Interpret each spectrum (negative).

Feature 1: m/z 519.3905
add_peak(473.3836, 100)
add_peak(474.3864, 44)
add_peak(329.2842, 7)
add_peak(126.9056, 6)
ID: Tentative composition C28H55O8-. Estimated probability 0.78. Retention time: 10.1 min.
Peak formulas, by exact mass: m/z 473.3836 C27H53O6- loss of CH2O2

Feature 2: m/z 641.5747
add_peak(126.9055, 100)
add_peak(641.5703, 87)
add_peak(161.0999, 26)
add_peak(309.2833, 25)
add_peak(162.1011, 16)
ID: Tentative composition C39H77O6-. This scan alone may not settle the call. Some main peaks are unassigned, so the spectrum may be mixed. Retention time: 10.1 min.

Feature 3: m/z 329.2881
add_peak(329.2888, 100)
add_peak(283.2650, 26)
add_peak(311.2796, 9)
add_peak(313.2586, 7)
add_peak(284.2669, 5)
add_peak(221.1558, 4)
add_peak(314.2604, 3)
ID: Tentative composition C20H41OS-. This scan alone may not settle the call. Retention time: 10.2 min.

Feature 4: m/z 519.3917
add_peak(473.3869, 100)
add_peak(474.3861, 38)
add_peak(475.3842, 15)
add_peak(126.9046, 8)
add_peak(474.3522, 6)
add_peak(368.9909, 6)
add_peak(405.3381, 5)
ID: Composition C28H55O8-; not identified further. This scan alone may not settle the call. Estimated probability 0.96. Retention time: 10.2 min.
Peak formulas, by exact mass: m/z 473.3869 C27H53O6- loss of CH2O2 | m/z 405.3381 C26H45O3-

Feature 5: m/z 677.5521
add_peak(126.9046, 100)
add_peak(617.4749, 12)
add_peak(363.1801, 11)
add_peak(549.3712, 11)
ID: Reads as inorganic or metal-containing ion. This scan alone may not settle the call. Estimated probability 0.78. Retention time: 10.2 min.

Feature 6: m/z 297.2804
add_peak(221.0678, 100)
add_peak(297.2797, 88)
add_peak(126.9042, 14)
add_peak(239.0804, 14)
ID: Composition C19H37O2-; not identified further. This scan alone may not settle the call. Some main peaks are unassigned, so the spectrum may be mixed. Retention time: 10.2 min.

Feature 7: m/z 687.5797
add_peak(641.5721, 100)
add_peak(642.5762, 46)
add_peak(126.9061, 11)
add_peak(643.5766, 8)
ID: Tentative composition C40H79O8-. This scan alone may not settle the call. Estimated probability 0.81. Retention time: 10.2 min.
Peak formulas, by exact mass: m/z 641.5721 C39H77O6- loss of CH2O2

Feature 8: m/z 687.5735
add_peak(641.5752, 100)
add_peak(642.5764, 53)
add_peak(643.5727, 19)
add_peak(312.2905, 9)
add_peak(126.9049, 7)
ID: Reads as inorganic or metal-containing ion. Estimated probability 0.80. Retention time: 10.3 min.

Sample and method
Source: Asparagopsis taxiformis
Acquired on: Bruker timsTOF
Sample: sampling year: 2022; time: Summer; material: gametophyte thalli; temp: 29; chromatography: Reversed phase; Phenomenex Kinetex C18 (50 x 2.1mm,1.7um)
Data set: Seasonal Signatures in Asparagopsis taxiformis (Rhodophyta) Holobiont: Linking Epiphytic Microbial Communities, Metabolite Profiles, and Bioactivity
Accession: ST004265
